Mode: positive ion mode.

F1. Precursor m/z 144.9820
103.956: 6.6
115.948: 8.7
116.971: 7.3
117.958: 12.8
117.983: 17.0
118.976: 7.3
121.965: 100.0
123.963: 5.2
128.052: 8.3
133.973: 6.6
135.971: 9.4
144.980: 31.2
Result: Reads as inorganic or metal-containing ion. A better scan would help confirm this. Eluted at 12.2 min.

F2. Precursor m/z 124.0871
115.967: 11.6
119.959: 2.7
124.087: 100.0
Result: Ion formula C6H10N3+; adduct and structure open. A better scan would help confirm this. Eluted at 11.6 min.

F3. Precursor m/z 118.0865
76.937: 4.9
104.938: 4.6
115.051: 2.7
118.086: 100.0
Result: Ion formula probably C5H12NO2+. Eluted at 11.4 min.

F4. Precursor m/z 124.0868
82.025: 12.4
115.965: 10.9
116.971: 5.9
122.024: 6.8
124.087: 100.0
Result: Ion formula probably C6H10N3+. Eluted at 11.0 min.

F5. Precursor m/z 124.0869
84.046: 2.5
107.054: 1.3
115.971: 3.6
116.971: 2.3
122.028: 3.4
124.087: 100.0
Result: Ion formula C6H10N3+; adduct and structure open. A better scan would help confirm this. Eluted at 12.2 min.

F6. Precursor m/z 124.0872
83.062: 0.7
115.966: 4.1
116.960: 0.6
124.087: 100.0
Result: Ion formula probably C6H10N3+. A better scan would help confirm this. Eluted at 12.7 min.

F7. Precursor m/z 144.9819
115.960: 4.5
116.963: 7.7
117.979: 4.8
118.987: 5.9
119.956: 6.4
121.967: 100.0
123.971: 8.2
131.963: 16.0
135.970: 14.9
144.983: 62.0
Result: Reads as inorganic or metal-containing ion. Eluted at 13.1 min.

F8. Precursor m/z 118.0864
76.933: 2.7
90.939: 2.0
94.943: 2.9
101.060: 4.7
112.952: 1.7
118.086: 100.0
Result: Ion formula C5H12NO2+; adduct and structure open. Eluted at 10.3 min.

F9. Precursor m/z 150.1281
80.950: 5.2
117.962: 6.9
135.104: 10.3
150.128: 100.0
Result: Ion formula C10H16N+; adduct and structure open. Eluted at 13.2 min.

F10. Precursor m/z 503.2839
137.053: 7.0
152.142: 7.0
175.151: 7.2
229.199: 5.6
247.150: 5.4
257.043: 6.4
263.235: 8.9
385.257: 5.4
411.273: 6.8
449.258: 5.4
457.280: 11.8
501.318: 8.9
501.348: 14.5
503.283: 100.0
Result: Mass differences fit CH2O2 to 457.280. Formula: undetermined. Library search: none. Eluted at 13.6 min.

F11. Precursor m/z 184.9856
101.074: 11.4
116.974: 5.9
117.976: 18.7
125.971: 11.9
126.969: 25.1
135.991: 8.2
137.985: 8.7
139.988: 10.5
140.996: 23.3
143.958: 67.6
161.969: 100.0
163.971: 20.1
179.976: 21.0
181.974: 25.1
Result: Reads as inorganic or metal-containing ion. A better scan would help confirm this. Eluted at 13.6 min.

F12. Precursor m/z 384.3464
86.061: 10.4 [C4H8NO+]
111.079: 8.4 [C7H11O+]
112.111: 14.9 [C7H14N+]
142.120: 9.4
263.275: 8.4
266.113: 9.1
299.362: 11.4
321.325: 17.5
326.827: 8.4
326.918: 9.7
338.288: 11.4
338.340: 100.0 [C22H44NO+ (CH2O2 lost)]
339.349: 12.3
377.154: 9.1
Result: [M+H]+ of C23H45NO3; a weak lead is 4-hydroxy-1-octadecylpyrrolidine-2-carboxylic acid, CCCCCCCCCCCCCCCCCCN1CC(O)CC1C(=O)O or something close to it. Eluted at 10.2 min.
Ranked candidates for C23H45NO3 [M+H]+: 4-hydroxy-1-octadecylpyrrolidine-2-carboxylic acid, CCCCCCCCCCCCCCCCCCN1CC(O)CC1C(=O)O, p=18%; something else, p=82%

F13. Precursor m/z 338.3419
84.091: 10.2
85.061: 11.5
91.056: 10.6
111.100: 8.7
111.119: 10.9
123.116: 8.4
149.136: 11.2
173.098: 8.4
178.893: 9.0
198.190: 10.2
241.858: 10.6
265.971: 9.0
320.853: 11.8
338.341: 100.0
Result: Ion formula C22H44NO+; adduct and structure open. A better scan would help confirm this. Eluted at 11.3 min.

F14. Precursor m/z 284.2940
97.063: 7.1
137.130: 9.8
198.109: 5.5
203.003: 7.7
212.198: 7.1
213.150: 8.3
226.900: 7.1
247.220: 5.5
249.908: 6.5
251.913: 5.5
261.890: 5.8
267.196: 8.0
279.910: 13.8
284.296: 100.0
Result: Ion formula probably C18H38NO+. Eluted at 10.2 min.

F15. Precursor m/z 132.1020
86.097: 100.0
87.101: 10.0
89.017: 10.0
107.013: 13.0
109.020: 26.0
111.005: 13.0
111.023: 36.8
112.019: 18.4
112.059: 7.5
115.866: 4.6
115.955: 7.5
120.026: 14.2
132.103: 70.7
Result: [M+H]+ of C6H13NO2; a weak lead is Leucine, CC(C)CC(N)C(=O)O or something close to it. Eluted at 13.1 min.

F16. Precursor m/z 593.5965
233.179: 7.9
266.284: 11.2 [C18H36N+]
309.329: 20.0
310.310: 100.0 [C20H40NO+]
311.315: 14.7
327.339: 31.6
328.333: 8.4
334.243: 8.2
348.264: 9.9
352.246: 8.2
366.268: 20.8
572.482: 8.0
590.484: 22.6
593.597: 47.7 [precursor]
Result: C38H77N2O2+; most likely C38H76N2O2 as [M+H]+. No structure assigned. Eluted at 12.8 min.
Ranked candidates for C38H76N2O2 [M+H]+: CCCCCCCCCCCCCCCCCC(=O)NCCNC(=O)CCCCCCCCCCCCCCCCC, p=45%; CC(C)CCCCCCCCCCCCCCC(=O)NCCNC(=O)CCCCCCCCCCCCCCC(C)C, p=8%; something else, p=47%

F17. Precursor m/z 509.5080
221.225: 6.8 [C16H29+]
254.248: 94.2 [C16H32NO+]
255.253: 12.7
263.237: 11.3 [C18H31O+]
265.254: 9.8 [C18H33O+]
271.273: 11.1 [C16H35N2O+]
272.276: 8.4
281.288: 17.0
282.282: 75.8
282.738: 8.4
309.320: 7.8
486.990: 8.4
507.339: 7.2
509.506: 100.0 [precursor]
Result: [M+H]+ of C32H64N2O2; a weak lead is N-[2-(tetradecanoylamino)ethyl]hexadecanamide, CCCCCCCCCCCCCCCC(=O)NCCNC(=O)CCCCCCCCCCCCC or something close to it. A better scan would help confirm this. Eluted at 13.3 min.
Ranked candidates for C32H64N2O2 [M+H]+: N-[2-(tetradecanoylamino)ethyl]hexadecanamide, CCCCCCCCCCCCCCCC(=O)NCCNC(=O)CCCCCCCCCCCCC, p=57%; something else, p=43%

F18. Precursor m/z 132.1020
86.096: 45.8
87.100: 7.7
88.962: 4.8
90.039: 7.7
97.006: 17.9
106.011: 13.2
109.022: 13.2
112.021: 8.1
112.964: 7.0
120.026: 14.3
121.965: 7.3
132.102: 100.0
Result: C6H14NO2+; most likely C6H13NO2 as [M+H]+. No structure assigned. Eluted at 10.2 min.

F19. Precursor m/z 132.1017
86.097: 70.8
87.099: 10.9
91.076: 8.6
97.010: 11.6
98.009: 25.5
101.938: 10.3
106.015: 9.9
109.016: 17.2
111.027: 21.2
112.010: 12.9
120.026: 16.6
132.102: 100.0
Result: C6H14NO2+; most likely C6H13NO2 as [M+H]+. No structure assigned. Eluted at 11.3 min.

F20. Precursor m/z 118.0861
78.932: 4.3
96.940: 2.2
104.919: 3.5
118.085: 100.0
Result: Ion formula probably C5H12NO2+. Eluted at 12.0 min.

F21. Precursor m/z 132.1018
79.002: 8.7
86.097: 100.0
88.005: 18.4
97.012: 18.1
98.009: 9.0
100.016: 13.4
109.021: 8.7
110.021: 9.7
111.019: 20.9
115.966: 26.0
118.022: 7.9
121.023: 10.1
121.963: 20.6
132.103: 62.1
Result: Ion formula C6H14NO2+; adduct and structure open. A better scan would help confirm this. Eluted at 12.5 min.

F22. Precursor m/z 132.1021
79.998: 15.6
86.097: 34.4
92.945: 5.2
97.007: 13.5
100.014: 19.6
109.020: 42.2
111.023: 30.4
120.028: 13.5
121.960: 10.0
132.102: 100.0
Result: C6H14NO2+; most likely C6H13NO2 as [M+H]+. No structure assigned. Some main peaks are unassigned, so the spectrum may be mixed. Eluted at 11.9 min.

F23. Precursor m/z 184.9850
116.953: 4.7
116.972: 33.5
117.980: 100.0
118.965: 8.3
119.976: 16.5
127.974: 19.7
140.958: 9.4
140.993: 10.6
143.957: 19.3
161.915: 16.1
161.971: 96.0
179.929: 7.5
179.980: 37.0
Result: Reads as inorganic or metal-containing ion. Eluted at 13.0 min.

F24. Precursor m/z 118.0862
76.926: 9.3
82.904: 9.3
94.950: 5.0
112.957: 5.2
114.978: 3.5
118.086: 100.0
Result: Ion formula probably C5H12NO2+. Eluted at 13.1 min.

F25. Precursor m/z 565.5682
281.294: 7.9 [C18H37N2+]
282.279: 50.3 [C18H36NO+]
283.283: 9.3
299.306: 14.8 [C18H39N2O+]
300.303: 2.3
309.328: 11.7 [C20H41N2+]
310.311: 51.7 [C20H40NO+]
311.314: 15.6
327.337: 14.6 [C20H43N2O+]
328.346: 2.5
562.331: 2.4
565.567: 100.0 [precursor]
Result: [M+H]+ of C36H72N2O2; a weak lead is N-[2-(hexadecanoylamino)ethyl]octadecanamide, CCCCCCCCCCCCCCCCCC(=O)NCCNC(=O)CCCCCCCCCCCCCCC or something close to it. Class: Fatty Acyls. Eluted at 13.1 min.
Ranked candidates for C36H72N2O2 [M+H]+: N-[2-(hexadecanoylamino)ethyl]octadecanamide, CCCCCCCCCCCCCCCCCC(=O)NCCNC(=O)CCCCCCCCCCCCCCC, p=56%; something else, p=44%

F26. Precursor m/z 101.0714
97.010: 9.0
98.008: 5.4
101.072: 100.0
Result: Ion formula probably C4H9N2O+. Eluted at 13.6 min.

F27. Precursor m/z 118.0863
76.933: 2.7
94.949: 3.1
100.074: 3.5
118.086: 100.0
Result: Ion formula probably C5H12NO2+. A better scan would help confirm this. Eluted at 12.5 min.

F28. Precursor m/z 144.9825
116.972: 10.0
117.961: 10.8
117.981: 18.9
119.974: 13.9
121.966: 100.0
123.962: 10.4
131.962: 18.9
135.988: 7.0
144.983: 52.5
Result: Reads as inorganic or metal-containing ion. Eluted at 12.6 min.

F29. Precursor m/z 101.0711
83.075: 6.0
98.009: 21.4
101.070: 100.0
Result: Ion formula probably C4H9N2O+. A better scan would help confirm this. Eluted at 13.1 min.

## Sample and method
Mass spectrometer: maXis
Run type: blank
Dataset: CalTech murine model autism study
Keywords: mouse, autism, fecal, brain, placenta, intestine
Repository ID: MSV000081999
